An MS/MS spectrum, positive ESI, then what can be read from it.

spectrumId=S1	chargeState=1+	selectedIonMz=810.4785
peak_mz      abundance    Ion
228.1017     100          C14H14NO2+
120.0809     75           C8H10N+
180.1019     59           C10H14NO2+
256.0966     46           C15H14NO3+
306.1333     28           C16H20NO5+
324.1438     26           C16H22NO6+
74.0970      25           C4H12N+
95.0859      24           C7H11+
288.1227     22           C16H18NO4+
107.0858     19           C8H11+
//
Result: Tentative composition C46H68NO11+. Retention 541 s.

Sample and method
Source given for the study: environmental samples
Mass spectrometer: Q Exactive HF
Preparation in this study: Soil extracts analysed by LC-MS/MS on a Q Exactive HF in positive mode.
Material: forest soil
Setting: forest
Method: positive mode LC-MS/MS, Q Exactive HF
Project: Tuebingen Forest Soil Meta-Metabolome
Keywords: Soil, Meta-Metabolome
Repository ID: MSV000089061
